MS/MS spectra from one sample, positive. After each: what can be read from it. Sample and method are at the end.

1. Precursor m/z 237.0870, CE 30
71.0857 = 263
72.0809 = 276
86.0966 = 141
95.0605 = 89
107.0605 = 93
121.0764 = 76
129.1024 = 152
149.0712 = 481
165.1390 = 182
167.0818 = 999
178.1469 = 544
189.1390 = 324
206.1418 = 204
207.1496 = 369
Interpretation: Tentative composition C11H13N2O4+. This scan alone may not settle the call.

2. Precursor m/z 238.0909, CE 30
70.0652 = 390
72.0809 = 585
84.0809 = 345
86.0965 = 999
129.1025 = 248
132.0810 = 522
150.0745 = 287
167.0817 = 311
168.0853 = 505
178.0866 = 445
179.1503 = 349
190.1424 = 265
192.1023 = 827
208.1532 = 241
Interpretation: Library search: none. No confident formula. Fragments with one fitting formula: 132.0810 C9H10N+, 86.0965 C5H12N+, 84.0809 C5H10N+, 72.0809 C4H10N+, 70.0652 C4H8N+. Often a marker: 86.0965 (leucine or isoleucine immonium), 84.0809 (lysine or pipecolate immonium), 70.0652 (proline immonium); isomers are possible.

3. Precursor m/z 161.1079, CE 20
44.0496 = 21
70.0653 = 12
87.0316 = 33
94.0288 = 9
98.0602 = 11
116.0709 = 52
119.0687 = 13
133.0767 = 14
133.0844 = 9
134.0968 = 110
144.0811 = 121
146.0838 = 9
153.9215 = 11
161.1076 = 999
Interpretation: Fragments: 144.0811 C10H10N+, 134.0968 C9H12N+, 133.0767 C8H9N2+, 44.0496 C2H6N+. Likely formula C10H12N2 ([M+H]+, ion C10H13N2+).
Structure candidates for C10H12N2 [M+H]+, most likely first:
- Anatabine, C1=CCC(c2cccnc2)NC1: 0.21
- Tryptamine, NCCc1c[nH]c2ccccc12: 0.08
- 4,12-diazatricyclo[7.2.1.02,7]dodeca-2(7),3,5-triene, c1cc2c(cn1)C1CCC(C2)N1: 0.05
- (2-methyl-3H-indol-5-yl)methanamine, CC1=Nc2ccc(CN)cc2C1: 0.03
- other: 0.63

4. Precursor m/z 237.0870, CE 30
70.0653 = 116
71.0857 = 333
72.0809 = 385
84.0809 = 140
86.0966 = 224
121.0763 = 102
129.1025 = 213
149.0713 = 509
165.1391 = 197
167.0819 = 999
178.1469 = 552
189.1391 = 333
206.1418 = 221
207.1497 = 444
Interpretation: Tentative composition C11H13N2O4+. This scan alone may not settle the call.

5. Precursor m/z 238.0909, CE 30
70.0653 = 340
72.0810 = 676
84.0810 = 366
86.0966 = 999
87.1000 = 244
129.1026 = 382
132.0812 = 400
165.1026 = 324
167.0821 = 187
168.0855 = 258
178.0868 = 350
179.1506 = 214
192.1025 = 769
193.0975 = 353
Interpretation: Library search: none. No confident formula. Fragments with one fitting formula: 132.0812 C9H10N+, 86.0966 C5H12N+, 84.0810 C5H10N+, 72.0810 C4H10N+, 70.0653 C4H8N+. Often a marker: 86.0966 (leucine or isoleucine immonium), 84.0810 (lysine or pipecolate immonium), 70.0653 (proline immonium); isomers are possible.

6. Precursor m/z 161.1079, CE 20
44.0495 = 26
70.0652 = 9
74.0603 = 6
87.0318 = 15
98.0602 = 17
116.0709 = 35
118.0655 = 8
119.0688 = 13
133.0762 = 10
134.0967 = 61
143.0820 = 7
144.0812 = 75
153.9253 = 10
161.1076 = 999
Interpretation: Fragment formulas: 144.0812 C10H10N+, 134.0967 C9H12N+, 133.0762 C8H9N2+, 44.0495 C2H6N+. Likely formula C10H12N2 ([M+H]+, ion C10H13N2+).
Structure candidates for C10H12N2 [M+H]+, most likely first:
- Anatabine, C1=CCC(c2cccnc2)NC1: 0.22
- Tryptamine, NCCc1c[nH]c2ccccc12: 0.08
- 4,12-diazatricyclo[7.2.1.02,7]dodeca-2(7),3,5-triene, c1cc2c(cn1)C1CCC(C2)N1: 0.05
- (2-methyl-3H-indol-5-yl)methanamine, CC1=Nc2ccc(CN)cc2C1: 0.03
- other: 0.62

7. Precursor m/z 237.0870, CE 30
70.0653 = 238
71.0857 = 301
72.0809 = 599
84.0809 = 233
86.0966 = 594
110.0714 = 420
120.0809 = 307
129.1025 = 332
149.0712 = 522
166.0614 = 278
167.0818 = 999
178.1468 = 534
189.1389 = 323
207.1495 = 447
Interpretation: Tentative composition C11H13N2O4+. This scan alone may not settle the call.

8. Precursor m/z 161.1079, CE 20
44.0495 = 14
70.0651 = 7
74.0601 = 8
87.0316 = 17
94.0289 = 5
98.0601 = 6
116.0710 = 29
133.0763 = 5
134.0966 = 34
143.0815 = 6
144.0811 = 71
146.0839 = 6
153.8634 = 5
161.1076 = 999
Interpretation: Main product ions: 144.0811 C10H10N+, 134.0966 C9H12N+, 70.0651 C4H8N+, 44.0495 C2H6N+. Likely formula C10H12N2 ([M+H]+, ion C10H13N2+).
Structure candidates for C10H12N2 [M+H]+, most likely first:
- Anatabine, C1=CCC(c2cccnc2)NC1: 0.22
- Tryptamine, NCCc1c[nH]c2ccccc12: 0.08
- 4,12-diazatricyclo[7.2.1.02,7]dodeca-2(7),3,5-triene, c1cc2c(cn1)C1CCC(C2)N1: 0.05
- (2-methyl-3H-indol-5-yl)methanamine, CC1=Nc2ccc(CN)cc2C1: 0.03
- other: 0.62

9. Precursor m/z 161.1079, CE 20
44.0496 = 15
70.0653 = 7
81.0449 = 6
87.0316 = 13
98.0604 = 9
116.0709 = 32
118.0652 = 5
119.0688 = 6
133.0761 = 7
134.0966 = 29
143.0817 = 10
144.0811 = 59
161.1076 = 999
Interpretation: Fragments: 144.0811 C10H10N+, 134.0966 C9H12N+, 70.0653 C4H8N+, 44.0496 C2H6N+. Likely formula C10H12N2 ([M+H]+, ion C10H13N2+).
Structure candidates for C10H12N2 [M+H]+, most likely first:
- Anatabine, C1=CCC(c2cccnc2)NC1: 0.22
- Tryptamine, NCCc1c[nH]c2ccccc12: 0.08
- 4,12-diazatricyclo[7.2.1.02,7]dodeca-2(7),3,5-triene, c1cc2c(cn1)C1CCC(C2)N1: 0.05
- (2-methyl-3H-indol-5-yl)methanamine, CC1=Nc2ccc(CN)cc2C1: 0.03
- other: 0.62

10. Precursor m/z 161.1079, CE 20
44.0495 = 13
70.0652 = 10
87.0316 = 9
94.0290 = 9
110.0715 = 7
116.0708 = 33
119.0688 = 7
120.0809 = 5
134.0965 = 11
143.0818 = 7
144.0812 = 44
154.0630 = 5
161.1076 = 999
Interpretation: Assigned ions: 144.0812 C10H10N+, 134.0965 C9H12N+, 44.0495 C2H6N+. Likely formula C10H12N2 ([M+H]+, ion C10H13N2+).
Structure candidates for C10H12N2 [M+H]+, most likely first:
- Anatabine, C1=CCC(c2cccnc2)NC1: 0.18
- Tryptamine, NCCc1c[nH]c2ccccc12: 0.08
- 3,12-diazatricyclo[7.2.1.02,7]dodeca-2(7),3,5-triene, c1cnc2c(c1)CC1CCC2N1: 0.06
- 4-methyl-4,5-dihydro-1H-1,3-benzodiazepine, CC1Cc2ccccc2NC=N1: 0.04
- other: 0.64

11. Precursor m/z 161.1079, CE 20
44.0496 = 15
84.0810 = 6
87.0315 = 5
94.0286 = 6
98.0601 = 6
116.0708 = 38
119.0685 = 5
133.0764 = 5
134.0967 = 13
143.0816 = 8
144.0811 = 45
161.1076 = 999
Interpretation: Likely formula C10H12N2 ([M+H]+, ion C10H13N2+).
Structure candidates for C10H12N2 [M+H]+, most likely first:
- Anatabine, C1=CCC(c2cccnc2)NC1: 0.22
- Tryptamine, NCCc1c[nH]c2ccccc12: 0.08
- 4,12-diazatricyclo[7.2.1.02,7]dodeca-2(7),3,5-triene, c1cc2c(cn1)C1CCC(C2)N1: 0.05
- (2-methyl-3H-indol-5-yl)methanamine, CC1=Nc2ccc(CN)cc2C1: 0.03
- other: 0.62

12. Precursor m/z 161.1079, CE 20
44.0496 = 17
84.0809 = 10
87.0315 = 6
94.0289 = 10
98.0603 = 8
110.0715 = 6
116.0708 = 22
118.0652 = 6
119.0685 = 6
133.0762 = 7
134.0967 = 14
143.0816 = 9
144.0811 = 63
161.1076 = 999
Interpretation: Fragments: 144.0811 C10H10N+, 44.0496 C2H6N+. Likely formula C10H12N2 ([M+H]+, ion C10H13N2+).
Structure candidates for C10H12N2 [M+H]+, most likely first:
- Anatabine, C1=CCC(c2cccnc2)NC1: 0.22
- Tryptamine, NCCc1c[nH]c2ccccc12: 0.08
- 4,12-diazatricyclo[7.2.1.02,7]dodeca-2(7),3,5-triene, c1cc2c(cn1)C1CCC(C2)N1: 0.05
- (2-methyl-3H-indol-5-yl)methanamine, CC1=Nc2ccc(CN)cc2C1: 0.03
- other: 0.62

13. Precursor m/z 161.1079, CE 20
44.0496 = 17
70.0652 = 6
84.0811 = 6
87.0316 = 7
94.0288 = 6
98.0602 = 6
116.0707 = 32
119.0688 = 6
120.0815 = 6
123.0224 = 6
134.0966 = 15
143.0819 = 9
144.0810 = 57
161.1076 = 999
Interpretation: Fragment formulas: 144.0810 C10H10N+, 134.0966 C9H12N+, 70.0652 C4H8N+, 44.0496 C2H6N+. Likely formula C10H12N2 ([M+H]+, ion C10H13N2+).
Structure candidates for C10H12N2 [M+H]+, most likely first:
- Anatabine, C1=CCC(c2cccnc2)NC1: 0.21
- Tryptamine, NCCc1c[nH]c2ccccc12: 0.08
- 4,12-diazatricyclo[7.2.1.02,7]dodeca-2(7),3,5-triene, c1cc2c(cn1)C1CCC(C2)N1: 0.05
- (2-methyl-3H-indol-5-yl)methanamine, CC1=Nc2ccc(CN)cc2C1: 0.03
- other: 0.63

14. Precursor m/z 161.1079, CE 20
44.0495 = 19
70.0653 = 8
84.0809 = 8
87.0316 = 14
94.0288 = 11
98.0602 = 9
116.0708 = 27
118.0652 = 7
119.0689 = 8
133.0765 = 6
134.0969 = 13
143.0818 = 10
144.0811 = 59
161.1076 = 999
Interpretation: Assigned ions: 144.0811 C10H10N+, 134.0969 C9H12N+, 118.0652 C8H8N+, 84.0809 C5H10N+, 70.0653 C4H8N+, 44.0495 C2H6N+. Likely formula C10H12N2 ([M+H]+, ion C10H13N2+).
Structure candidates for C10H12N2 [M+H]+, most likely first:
- Anatabine, C1=CCC(c2cccnc2)NC1: 0.18
- Tryptamine, NCCc1c[nH]c2ccccc12: 0.08
- 3,12-diazatricyclo[7.2.1.02,7]dodeca-2(7),3,5-triene, c1cnc2c(c1)CC1CCC2N1: 0.06
- 4-methyl-4,5-dihydro-1H-1,3-benzodiazepine, CC1Cc2ccccc2NC=N1: 0.04
- other: 0.64

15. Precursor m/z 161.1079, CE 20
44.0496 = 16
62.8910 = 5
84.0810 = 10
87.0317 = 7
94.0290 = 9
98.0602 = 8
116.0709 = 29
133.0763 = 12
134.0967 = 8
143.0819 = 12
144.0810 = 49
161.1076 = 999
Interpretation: Main product ions: 144.0810 C10H10N+, 133.0763 C8H9N2+, 84.0810 C5H10N+, 44.0496 C2H6N+. Likely formula C10H12N2 ([M+H]+, ion C10H13N2+).
Structure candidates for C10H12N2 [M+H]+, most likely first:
- Anatabine, C1=CCC(c2cccnc2)NC1: 0.18
- Tryptamine, NCCc1c[nH]c2ccccc12: 0.08
- 3,12-diazatricyclo[7.2.1.02,7]dodeca-2(7),3,5-triene, c1cnc2c(c1)CC1CCC2N1: 0.06
- 4-methyl-4,5-dihydro-1H-1,3-benzodiazepine, CC1Cc2ccccc2NC=N1: 0.04
- other: 0.64

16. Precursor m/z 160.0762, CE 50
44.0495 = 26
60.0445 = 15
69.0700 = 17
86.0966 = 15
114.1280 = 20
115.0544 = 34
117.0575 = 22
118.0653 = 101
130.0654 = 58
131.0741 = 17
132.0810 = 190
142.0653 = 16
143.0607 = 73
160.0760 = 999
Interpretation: Peaks explained: 132.0810 C9H10N+, 130.0654 C9H8N+, 118.0653 C8H8N+. Tentatively Indole-3-acetaldehyde, O=CCc1c[nH]c2ccccc12 (C10H9NO, [M+H]+).
Structure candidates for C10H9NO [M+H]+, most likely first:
- Indole-3-acetaldehyde, O=CCc1c[nH]c2ccccc12: 0.54
- other: 0.46

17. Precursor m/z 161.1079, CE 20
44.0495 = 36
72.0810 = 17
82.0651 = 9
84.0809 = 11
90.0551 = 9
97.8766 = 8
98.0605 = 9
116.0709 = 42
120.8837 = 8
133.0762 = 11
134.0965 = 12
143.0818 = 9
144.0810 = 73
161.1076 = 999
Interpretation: Assigned ions: 144.0810 C10H10N+, 44.0495 C2H6N+. Likely formula C10H12N2 ([M+H]+, ion C10H13N2+).
Structure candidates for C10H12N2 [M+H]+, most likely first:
- Anatabine, C1=CCC(c2cccnc2)NC1: 0.21
- Tryptamine, NCCc1c[nH]c2ccccc12: 0.08
- 4,12-diazatricyclo[7.2.1.02,7]dodeca-2(7),3,5-triene, c1cc2c(cn1)C1CCC(C2)N1: 0.05
- (2-methyl-3H-indol-5-yl)methanamine, CC1=Nc2ccc(CN)cc2C1: 0.03
- other: 0.63

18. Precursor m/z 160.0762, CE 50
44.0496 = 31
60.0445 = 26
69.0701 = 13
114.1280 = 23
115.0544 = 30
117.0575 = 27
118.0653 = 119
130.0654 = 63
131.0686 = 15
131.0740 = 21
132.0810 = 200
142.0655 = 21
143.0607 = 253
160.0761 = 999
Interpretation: Fragment formulas: 132.0810 C9H10N+, 130.0654 C9H8N+, 118.0653 C8H8N+. Likely formula C10H9NO ([M+H]+, ion C10H10NO+).
Structure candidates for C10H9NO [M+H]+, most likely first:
- Indole-3-acetaldehyde, O=CCc1c[nH]c2ccccc12: 0.46
- other: 0.54

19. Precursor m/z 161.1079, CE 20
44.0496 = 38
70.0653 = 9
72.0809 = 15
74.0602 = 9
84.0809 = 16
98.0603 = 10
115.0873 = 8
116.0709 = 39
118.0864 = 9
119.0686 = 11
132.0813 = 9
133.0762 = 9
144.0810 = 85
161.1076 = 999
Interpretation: Assigned ions: 144.0810 C10H10N+, 44.0496 C2H6N+. Likely formula C10H12N2 ([M+H]+, ion C10H13N2+).
Structure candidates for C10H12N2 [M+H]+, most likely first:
- Anatabine, C1=CCC(c2cccnc2)NC1: 0.21
- Tryptamine, NCCc1c[nH]c2ccccc12: 0.08
- 4,12-diazatricyclo[7.2.1.02,7]dodeca-2(7),3,5-triene, c1cc2c(cn1)C1CCC(C2)N1: 0.05
- (2-methyl-3H-indol-5-yl)methanamine, CC1=Nc2ccc(CN)cc2C1: 0.03
- other: 0.63

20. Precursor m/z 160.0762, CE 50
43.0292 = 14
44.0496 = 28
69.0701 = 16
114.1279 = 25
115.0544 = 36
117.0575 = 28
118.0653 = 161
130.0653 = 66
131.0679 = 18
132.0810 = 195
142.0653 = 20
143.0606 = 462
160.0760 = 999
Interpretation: Fragments: 142.0653 C10H8N+, 132.0810 C9H10N+, 130.0653 C9H8N+, 118.0653 C8H8N+, 115.0544 C9H7+, 44.0496 C2H6N+. Likely formula C10H9NO ([M+H]+, ion C10H10NO+).

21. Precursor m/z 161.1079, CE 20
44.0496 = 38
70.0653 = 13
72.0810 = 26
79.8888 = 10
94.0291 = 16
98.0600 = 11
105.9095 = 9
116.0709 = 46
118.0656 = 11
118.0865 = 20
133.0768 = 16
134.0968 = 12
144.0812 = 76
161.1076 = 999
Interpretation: Assigned ions: 144.0812 C10H10N+, 134.0968 C9H12N+, 133.0768 C8H9N2+, 72.0810 C4H10N+, 70.0653 C4H8N+, 44.0496 C2H6N+. Likely formula C10H12N2 ([M+H]+, ion C10H13N2+).
Structure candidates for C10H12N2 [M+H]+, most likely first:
- Anatabine, C1=CCC(c2cccnc2)NC1: 0.21
- Tryptamine, NCCc1c[nH]c2ccccc12: 0.08
- 4,12-diazatricyclo[7.2.1.02,7]dodeca-2(7),3,5-triene, c1cc2c(cn1)C1CCC(C2)N1: 0.05
- (2-methyl-3H-indol-5-yl)methanamine, CC1=Nc2ccc(CN)cc2C1: 0.03
- other: 0.63

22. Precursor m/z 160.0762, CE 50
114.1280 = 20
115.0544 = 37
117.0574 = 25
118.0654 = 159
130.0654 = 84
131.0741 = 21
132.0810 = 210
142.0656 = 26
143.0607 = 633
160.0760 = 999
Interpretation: Likely formula C10H9NO ([M+H]+, ion C10H10NO+).

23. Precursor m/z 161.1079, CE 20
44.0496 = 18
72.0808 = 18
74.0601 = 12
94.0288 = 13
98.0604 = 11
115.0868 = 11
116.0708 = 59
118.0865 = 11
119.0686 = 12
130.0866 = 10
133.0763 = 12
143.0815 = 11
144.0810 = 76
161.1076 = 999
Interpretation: Fragment formulas: 144.0810 C10H10N+, 133.0763 C8H9N2+, 72.0808 C4H10N+, 44.0496 C2H6N+. Likely formula C10H12N2 ([M+H]+, ion C10H13N2+).

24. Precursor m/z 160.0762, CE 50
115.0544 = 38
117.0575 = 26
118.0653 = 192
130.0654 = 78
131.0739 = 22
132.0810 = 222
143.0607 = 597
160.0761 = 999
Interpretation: Fragment formulas: 132.0810 C9H10N+, 130.0654 C9H8N+, 118.0653 C8H8N+, 115.0544 C9H7+. Likely formula C10H9NO ([M+H]+, ion C10H10NO+).

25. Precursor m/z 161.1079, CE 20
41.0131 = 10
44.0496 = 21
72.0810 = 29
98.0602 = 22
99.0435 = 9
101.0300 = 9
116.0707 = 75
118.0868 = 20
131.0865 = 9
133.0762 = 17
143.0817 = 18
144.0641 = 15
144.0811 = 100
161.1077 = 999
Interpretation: Likely formula C10H12N2 ([M+H]+, ion C10H13N2+). This scan alone may not settle the call.
Structure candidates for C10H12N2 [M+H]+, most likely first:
- Anatabine, C1=CCC(c2cccnc2)NC1: 0.18
- Tryptamine, NCCc1c[nH]c2ccccc12: 0.06
- 4,12-diazatricyclo[7.2.1.02,7]dodeca-2(7),3,5-triene, c1cc2c(cn1)C1CCC(C2)N1: 0.04
- (2-methyl-3H-indol-5-yl)methanamine, CC1=Nc2ccc(CN)cc2C1: 0.03
- other: 0.69

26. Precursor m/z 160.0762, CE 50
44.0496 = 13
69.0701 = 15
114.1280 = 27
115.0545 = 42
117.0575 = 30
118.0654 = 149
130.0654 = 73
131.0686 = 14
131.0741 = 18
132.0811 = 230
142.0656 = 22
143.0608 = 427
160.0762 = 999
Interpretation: Fragments: 132.0811 C9H10N+, 130.0654 C9H8N+, 118.0654 C8H8N+, 115.0545 C9H7+. Likely formula C10H9NO ([M+H]+, ion C10H10NO+).
Structure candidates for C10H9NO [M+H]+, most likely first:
- Indole-3-acetaldehyde, O=CCc1c[nH]c2ccccc12: 0.46
- other: 0.54

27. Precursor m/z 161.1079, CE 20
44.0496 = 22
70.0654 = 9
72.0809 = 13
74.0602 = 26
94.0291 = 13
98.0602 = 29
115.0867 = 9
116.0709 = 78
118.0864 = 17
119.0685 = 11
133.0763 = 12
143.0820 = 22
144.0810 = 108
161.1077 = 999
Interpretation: Fragments: 144.0810 C10H10N+, 133.0763 C8H9N2+, 72.0809 C4H10N+, 70.0654 C4H8N+, 44.0496 C2H6N+. Likely formula C10H12N2 ([M+H]+, ion C10H13N2+).

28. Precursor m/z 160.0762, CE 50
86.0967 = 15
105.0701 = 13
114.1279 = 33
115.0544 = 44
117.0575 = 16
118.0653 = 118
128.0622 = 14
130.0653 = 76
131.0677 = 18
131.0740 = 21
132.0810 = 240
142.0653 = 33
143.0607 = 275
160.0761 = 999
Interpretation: Likely formula C10H9NO ([M+H]+, ion C10H10NO+).
Structure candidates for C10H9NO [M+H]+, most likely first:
- Indole-3-acetaldehyde, O=CCc1c[nH]c2ccccc12: 0.46
- other: 0.54

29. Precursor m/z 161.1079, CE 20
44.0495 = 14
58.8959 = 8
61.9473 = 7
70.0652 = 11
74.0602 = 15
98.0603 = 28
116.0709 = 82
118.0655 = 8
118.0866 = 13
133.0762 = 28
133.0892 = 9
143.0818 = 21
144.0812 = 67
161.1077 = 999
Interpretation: Likely formula C10H12N2 ([M+H]+, ion C10H13N2+).

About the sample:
Organism or sample type: Bacteroides uniformis
Instrument: Thermo Orbitrap Exploris 480
Sample: strain: strain G9; material: culture supernatant; medium: tryptic soy broth; sample source: Human gut bacteria; condition: Control
Data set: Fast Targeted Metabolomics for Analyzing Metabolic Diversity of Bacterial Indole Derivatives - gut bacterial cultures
